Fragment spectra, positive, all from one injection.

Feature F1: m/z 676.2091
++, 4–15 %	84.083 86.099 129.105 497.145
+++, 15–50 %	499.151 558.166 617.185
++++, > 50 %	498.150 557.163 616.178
By mass alone: 129.105 C6H13N2O+, 86.099 C5H12N+, 84.083 C5H10N+. Observed at 3.0 min.

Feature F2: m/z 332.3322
++, 4–15 %	83.066 92.059 241.278
+++, 15–50 %	240.267 332.331 [precursor]
++++, > 50 %	91.056 [C7H7+]
[M]+ of C23H42N; probably Benzyl-dimethyl-tetradecylammonium, CCCCCCCCCCCCCC[N+](C)(C)Cc1ccccc1 or a near isomer. Likely class: Benzene and substituted derivatives. A better scan would help confirm this. Observed at 5.6 min.
Candidates, with the chance of each: Benzyl-dimethyl-tetradecylammonium, CCCCCCCCCCCCCC[N+](C)(C)Cc1ccccc1 as [M]+ 0.28; N-benzylhexadecan-1-amine, CCCCCCCCCCCCCCCCNCc1ccccc1 as [M+H]+ 0.03; Piptamine(antibiotic), CCCCCCCCCCCCCCCN(C)Cc1ccccc1 as [M+H]+ 0.03; not listed 0.66

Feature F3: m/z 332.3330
++, 4–15 %	83.063 91.032 92.060 124.088 138.049 189.117 207.126
+++, 15–50 %	240.271 [C16H34N+ (loss of C7H8)] 332.335 [precursor]
++++, > 50 %	91.056 [C7H7+]
[M]+ of C23H42N; a weak lead is Benzyl-dimethyl-tetradecylammonium, CCCCCCCCCCCCCC[N+](C)(C)Cc1ccccc1 or something close to it. Likely class: Benzene and substituted derivatives. Observed at 6.1 min.
Candidates, with the chance of each: Benzyl-dimethyl-tetradecylammonium, CCCCCCCCCCCCCC[N+](C)(C)Cc1ccccc1 as [M]+ 0.56; N-benzylhexadecan-1-amine, CCCCCCCCCCCCCCCCNCc1ccccc1 as [M+H]+ 0.04; not listed 0.40

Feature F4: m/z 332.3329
++, 4–15 %	83.062 88.079 107.061 124.090 203.065 206.152 230.892
+++, 15–50 %	240.271 [C16H34N+ (loss of C7H8)] 332.334 [precursor]
++++, > 50 %	91.056 [C7H7+]
[M]+ of C23H42N; a weak lead is Benzyl-dimethyl-tetradecylammonium, CCCCCCCCCCCCCC[N+](C)(C)Cc1ccccc1 or something close to it. Likely class: Benzene and substituted derivatives. Observed at 5.0 min.
Candidates, with the chance of each: Benzyl-dimethyl-tetradecylammonium, CCCCCCCCCCCCCC[N+](C)(C)Cc1ccccc1 as [M]+ 0.33; N-benzylhexadecan-1-amine, CCCCCCCCCCCCCCCCNCc1ccccc1 as [M+H]+ 0.05; Piptamine(antibiotic), CCCCCCCCCCCCCCCN(C)Cc1ccccc1 as [M+H]+ 0.04; not listed 0.58

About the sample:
Organism: Mus musculus
Instrument: maXis
Study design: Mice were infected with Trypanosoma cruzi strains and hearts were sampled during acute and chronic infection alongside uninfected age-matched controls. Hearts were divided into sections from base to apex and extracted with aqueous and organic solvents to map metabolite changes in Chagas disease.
Health: uninfected control
Material: heart tissue
Title: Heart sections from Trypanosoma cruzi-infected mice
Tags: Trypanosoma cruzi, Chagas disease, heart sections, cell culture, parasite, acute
